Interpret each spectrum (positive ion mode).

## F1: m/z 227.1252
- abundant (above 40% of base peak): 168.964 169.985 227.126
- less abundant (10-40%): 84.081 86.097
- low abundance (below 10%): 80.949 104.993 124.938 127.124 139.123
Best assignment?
Tentative composition C8H15N6O2+. This ion alone may not settle the call. Much of the strong signal is not assigned to this ion.

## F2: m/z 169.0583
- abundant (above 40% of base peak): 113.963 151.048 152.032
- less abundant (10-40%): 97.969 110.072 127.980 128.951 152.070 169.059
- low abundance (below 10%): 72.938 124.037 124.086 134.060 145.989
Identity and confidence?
The ion is C5H10N2NaO3+. This scan alone may not settle the call.

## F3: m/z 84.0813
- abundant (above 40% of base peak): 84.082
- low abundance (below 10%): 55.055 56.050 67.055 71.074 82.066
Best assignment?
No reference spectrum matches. Formula: undetermined. Losses from the precursor: NH3 to 67.055, C2H4 to 56.050. Small ions: 67.055 C5H7+, 56.050 C3H6N+, 55.055 C4H7+.

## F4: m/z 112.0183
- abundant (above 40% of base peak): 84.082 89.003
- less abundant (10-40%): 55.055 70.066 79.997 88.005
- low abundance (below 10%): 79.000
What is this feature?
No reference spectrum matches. Formula: undetermined.

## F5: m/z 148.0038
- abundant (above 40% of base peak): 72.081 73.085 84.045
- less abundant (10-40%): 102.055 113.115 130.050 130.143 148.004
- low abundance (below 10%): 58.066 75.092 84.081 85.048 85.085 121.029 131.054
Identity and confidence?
The ion is C2H7NNaO3S+. This ion alone may not settle the call. Much of the strong signal is not assigned to this ion.

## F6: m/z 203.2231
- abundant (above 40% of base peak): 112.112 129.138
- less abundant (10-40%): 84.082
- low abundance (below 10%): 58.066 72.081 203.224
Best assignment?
Tentative composition C10H27N4+. The call may need more than this one scan.

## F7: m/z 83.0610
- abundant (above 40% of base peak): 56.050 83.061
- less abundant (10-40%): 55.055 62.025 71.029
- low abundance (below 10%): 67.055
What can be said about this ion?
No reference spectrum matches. Formula: undetermined. Losses from the precursor: HCN to 56.050. Small ions: 56.050 C3H6N+, 55.055 C4H7+.

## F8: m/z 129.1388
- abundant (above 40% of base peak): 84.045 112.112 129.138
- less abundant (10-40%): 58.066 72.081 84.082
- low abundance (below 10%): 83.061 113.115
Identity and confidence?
Ion C7H17N2+, likely [M+H]+ of C7H16N2; structure open.
Chance of each structure for C7H16N2 [M+H]+: 14% 3-pyrrolidin-1-ylpropan-1-amine, NCCCN1CCCC1 | 4% 3-(butylideneamino)propan-1-amine, CCCC=NCCCN | 82% other
Peaks: m/z 58.066 C3H8N+ (C4H9N lost) | m/z 72.081 C4H10N+ (C3H7N lost) | m/z 84.082 C5H10N+ (C2H7N lost) | m/z 112.112 C7H14N+ (NH3 lost) | m/z 129.138 precursor

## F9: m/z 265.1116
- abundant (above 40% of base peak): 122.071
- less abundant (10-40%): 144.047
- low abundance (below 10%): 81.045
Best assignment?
Tentative composition C12H17N4OS+. The call may need more than this one scan.
Peaks: m/z 81.045 C4H5N2+ | m/z 122.071 C6H8N3+ | m/z 144.047 C6H10NOS+

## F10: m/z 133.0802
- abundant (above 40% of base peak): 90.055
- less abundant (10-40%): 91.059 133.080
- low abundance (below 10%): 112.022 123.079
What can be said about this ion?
[M+H]+ of C4H9N3O2, probably Creatine, CN(CC(=O)O)C(=N)N. Class: Carboxylic acids and derivatives. The selected precursor is its M+1 isotope peak.

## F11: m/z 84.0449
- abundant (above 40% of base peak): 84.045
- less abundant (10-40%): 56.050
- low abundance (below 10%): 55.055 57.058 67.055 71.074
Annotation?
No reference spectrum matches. Formula: undetermined. Losses from the precursor: CO to 56.050. Small ions: 56.050 C3H6N+.

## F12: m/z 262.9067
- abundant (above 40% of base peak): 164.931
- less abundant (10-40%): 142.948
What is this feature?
Reads as inorganic or metal-containing ion.

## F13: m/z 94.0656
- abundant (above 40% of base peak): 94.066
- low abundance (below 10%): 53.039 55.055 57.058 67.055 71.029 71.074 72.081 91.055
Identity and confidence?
Tentative composition C6H8N+.

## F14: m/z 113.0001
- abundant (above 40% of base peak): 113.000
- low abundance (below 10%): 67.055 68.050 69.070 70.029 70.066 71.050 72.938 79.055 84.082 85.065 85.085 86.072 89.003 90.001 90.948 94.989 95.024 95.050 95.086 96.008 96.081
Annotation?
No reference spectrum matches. Formula: undetermined.

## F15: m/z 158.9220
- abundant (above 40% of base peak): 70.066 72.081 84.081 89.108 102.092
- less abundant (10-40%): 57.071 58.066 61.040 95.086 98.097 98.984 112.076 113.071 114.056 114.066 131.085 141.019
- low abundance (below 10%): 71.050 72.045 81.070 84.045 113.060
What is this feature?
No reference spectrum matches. Formula: undetermined.

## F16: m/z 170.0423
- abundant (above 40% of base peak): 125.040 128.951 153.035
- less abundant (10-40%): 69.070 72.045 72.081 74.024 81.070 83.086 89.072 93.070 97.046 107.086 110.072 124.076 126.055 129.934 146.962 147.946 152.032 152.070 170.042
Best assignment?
Tentative composition C5H9NNaO4+. Much of the strong signal is not assigned to this ion.

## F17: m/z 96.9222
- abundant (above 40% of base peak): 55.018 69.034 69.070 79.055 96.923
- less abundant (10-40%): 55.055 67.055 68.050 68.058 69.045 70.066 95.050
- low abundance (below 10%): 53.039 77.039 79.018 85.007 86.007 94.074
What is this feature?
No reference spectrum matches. Formula: undetermined.

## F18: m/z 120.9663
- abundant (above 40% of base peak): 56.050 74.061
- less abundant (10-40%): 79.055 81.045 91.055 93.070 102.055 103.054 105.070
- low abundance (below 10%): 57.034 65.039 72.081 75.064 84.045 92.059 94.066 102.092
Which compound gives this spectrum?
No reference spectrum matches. Formula: undetermined.

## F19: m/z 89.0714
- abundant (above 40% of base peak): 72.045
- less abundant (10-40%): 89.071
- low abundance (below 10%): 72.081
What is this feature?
Ion C3H9N2O+, likely [M+H]+ of C3H8N2O; structure open.
Chance of each structure for C3H8N2O [M+H]+: 7% 1,1-Dimethylurea, CN(C)C(N)=O | 4% alaninamide, CC(N)C(N)=O | 3% beta-alaninamide, NCCC(N)=O | 86% other
Peaks: m/z 72.045 C3H6NO+ (NH3 lost) | m/z 89.071 precursor

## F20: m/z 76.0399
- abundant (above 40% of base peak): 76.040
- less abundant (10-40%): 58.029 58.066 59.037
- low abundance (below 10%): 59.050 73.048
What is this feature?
Tentative composition C2H6NO2+.
Chance of each structure for C2H5NO2 [M+H]+: 11% N,N-dihydroxyethenamine, C=CN(O)O | 8% Glycine, NCC(=O)O | 6% Nitroethane, CC[N+](=O)[O-] | 5% 2-hydroxyacetamide, NC(=O)CO | 4% Acetohydroxamic acid, CC(=O)NO | 66% other
Peaks: m/z 58.029 C2H4NO+ (H2O lost) | m/z 76.040 precursor

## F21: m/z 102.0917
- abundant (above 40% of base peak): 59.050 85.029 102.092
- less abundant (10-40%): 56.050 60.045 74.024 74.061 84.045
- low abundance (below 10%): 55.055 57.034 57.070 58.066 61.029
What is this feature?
Tentative composition C5H12NO+.
Peaks: m/z 55.055 C4H7+ (CH5NO lost) | m/z 56.050 C3H6N+ (C2H6O lost) | m/z 57.034 C3H5O+ (C2H7N lost) | m/z 57.070 C4H9+ (CH3NO lost) | m/z 58.066 C3H8N+ (C2H4O lost) | m/z 59.050 C3H7O+ (C2H5N lost) | m/z 60.045 C2H6NO+ (C3H6 lost) | m/z 74.061 C3H8NO+ (C2H4 lost) | m/z 102.092 precursor

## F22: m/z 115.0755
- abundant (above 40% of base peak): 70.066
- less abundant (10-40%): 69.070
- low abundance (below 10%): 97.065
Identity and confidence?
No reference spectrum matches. Formula: undetermined. Losses from the precursor: CH2O2 to 69.070. Small ions: 70.066 C4H8N+, 69.070 C5H9+.

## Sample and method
Source given for the study: Rattus norvegicus
MS platform: Thermo Q Exactive HF-X Orbitrap
Method: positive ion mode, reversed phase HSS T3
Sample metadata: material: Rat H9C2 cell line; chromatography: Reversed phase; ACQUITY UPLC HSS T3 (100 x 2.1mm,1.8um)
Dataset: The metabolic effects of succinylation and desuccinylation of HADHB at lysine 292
